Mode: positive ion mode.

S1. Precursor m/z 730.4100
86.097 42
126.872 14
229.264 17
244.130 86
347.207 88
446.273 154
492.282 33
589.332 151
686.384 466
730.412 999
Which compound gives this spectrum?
[M+Na]+ of C34H57N7O9; probably CC(C)C(NC(=O)C(NC(=O)C1CCCN1C(=O)C(N)C(C)O)C(C)C)C(=O)NC(C(=O)N1CCCC1C(=O)N1CCCC1C(=O)O)C(C)C or a near isomer. Likely class: Polypeptides. This ion alone may not settle the call. Retention 2.3 min.

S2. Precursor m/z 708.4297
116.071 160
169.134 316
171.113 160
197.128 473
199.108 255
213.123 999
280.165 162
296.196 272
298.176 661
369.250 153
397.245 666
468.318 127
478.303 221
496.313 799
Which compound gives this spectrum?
Peaks explained: 496.313 C24H42N5O6+, 298.176 C14H24N3O4+, 213.123 C10H17N2O3+, 197.128 C10H17N2O2+. [M+H]+ of C34H57N7O9; probably CC(C)C(NC(=O)C(NC(=O)C1CCCN1C(=O)C(N)C(C)O)C(C)C)C(=O)NC(C(=O)N1CCCC1C(=O)N1CCCC1C(=O)O)C(C)C or a near isomer. Likely class: Polypeptides. Retention 2.3 min.
Chance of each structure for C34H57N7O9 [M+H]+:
- 0.78 CC(C)C(NC(=O)C(NC(=O)C1CCCN1C(=O)C(N)C(C)O)C(C)C)C(=O)NC(C(=O)N1CCCC1C(=O)N1CCCC1C(=O)O)C(C)C
- 0.22 other

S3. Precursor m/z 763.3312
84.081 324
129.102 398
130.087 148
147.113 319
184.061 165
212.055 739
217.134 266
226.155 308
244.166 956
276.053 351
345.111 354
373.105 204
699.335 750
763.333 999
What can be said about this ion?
Fragments: 699.335 C34H47N6O10+, 244.166 C11H22N3O3+, 212.055 C9H10NO5+. Ion formula probably C35H51N6O11S+. Retention 2.3 min.

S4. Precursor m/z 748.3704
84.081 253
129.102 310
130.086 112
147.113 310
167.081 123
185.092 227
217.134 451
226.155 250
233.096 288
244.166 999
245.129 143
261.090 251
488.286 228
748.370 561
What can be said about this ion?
Fragment formulas: 244.166 C11H22N3O3+, 217.134 C13H17N2O+. [M+H]+ of C35H53N7O9S; probably CSCCC(NC(=O)C(N)CCC(=O)O)C(=O)N1CCCC1C(=O)NC(Cc1ccccc1)C(=O)N1CCCC1C(=O)NC(CCCCN)C(=O)O or a near isomer. Likely class: Polypeptides. Retention 2.2 min.
Chance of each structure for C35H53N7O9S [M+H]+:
- 0.78 CSCCC(NC(=O)C(N)CCC(=O)O)C(=O)N1CCCC1C(=O)NC(Cc1ccccc1)C(=O)N1CCCC1C(=O)NC(CCCCN)C(=O)O
- 0.22 other

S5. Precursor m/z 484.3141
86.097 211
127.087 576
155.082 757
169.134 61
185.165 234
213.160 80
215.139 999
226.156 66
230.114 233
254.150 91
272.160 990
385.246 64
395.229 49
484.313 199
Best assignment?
Fragments: 272.160 C12H22N3O4+, 215.139 C10H19N2O3+. [M+H]+ of C23H41N5O6; a weak lead is CC(C)CC(NC(=O)C(N)C(C)C)C(=O)NCC(=O)N1CCCC1C(=O)NC(C(=O)O)C(C)C or something close to it. Likely class: Polypeptides. Retention 2.2 min.
Chance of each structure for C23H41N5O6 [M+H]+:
- 0.20 CC(C)CC(NC(=O)C(N)C(C)C)C(=O)NCC(=O)N1CCCC1C(=O)NC(C(=O)O)C(C)C
- 0.04 CCC(C)C(NC(=O)C(N)C(C)C)C(=O)NCC(=O)N1CCCC1C(=O)NC(C(=O)O)C(C)C (in silico)
- 0.03 CCC(C)C(N)C(=O)NC(C(=O)NCC(=O)N1CCCC1C(=O)NC(C(=O)O)C(C)C)C(C)C (in silico)
- 0.73 other

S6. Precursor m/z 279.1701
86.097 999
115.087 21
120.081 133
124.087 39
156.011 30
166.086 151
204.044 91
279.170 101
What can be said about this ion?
Main product ions: 166.086 C9H12NO2+, 120.081 C8H10N+, 86.097 C5H12N+. [M+H]+ of C15H22N2O3; a weak lead is H-Leu-Phe-OH, CC(C)CC(N)C(=O)NC(Cc1ccccc1)C(=O)O or something close to it. Likely class: Carboxylic acids and derivatives. Retention 2.3 min.
Chance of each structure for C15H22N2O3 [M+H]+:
- 0.16 H-Ile-Phe, CCC(C)C(N)C(=O)NC(Cc1ccccc1)C(=O)O
- 0.12 H-Leu-Phe-OH, CC(C)CC(N)C(=O)NC(Cc1ccccc1)C(=O)O
- 0.72 other

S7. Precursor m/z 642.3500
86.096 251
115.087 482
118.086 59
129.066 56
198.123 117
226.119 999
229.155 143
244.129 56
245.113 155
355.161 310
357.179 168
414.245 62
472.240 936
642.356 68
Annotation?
Ranked ion formulas (unconfirmed): C33H48N5O8+ 0.19. Low-mass fragments fit 129.066 C5H9N2O2+, 118.086 C5H12NO2+, 115.087 C5H11N2O+, 86.096 C5H12N+. Possible markers: 86.096 (leucine or isoleucine immonium). Retention 2.2 min.

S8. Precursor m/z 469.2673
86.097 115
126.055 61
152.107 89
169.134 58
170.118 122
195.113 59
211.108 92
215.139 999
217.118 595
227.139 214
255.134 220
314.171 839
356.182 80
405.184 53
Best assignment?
Low-mass fragments fit 170.118 C9H16NO2+, 169.134 C9H17N2O+, 152.107 C9H14NO+, 126.055 C6H8NO2+, 86.097 C5H12N+. Retention 2.3 min.

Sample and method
Sample origin: Bacillus
Mass spectrometer: Q Exactive
Study design: Bacillus strain 6639 was grown on solid medium at two temperatures, 30 C and 37 C, to compare its metabolite profiles. Uninoculated medium runs serve as controls.
Medium: M solid medium
Setting: 37 C incubation
Strain: 6639
Dataset: Bacillus 6639
Tags: Bacillus 6639
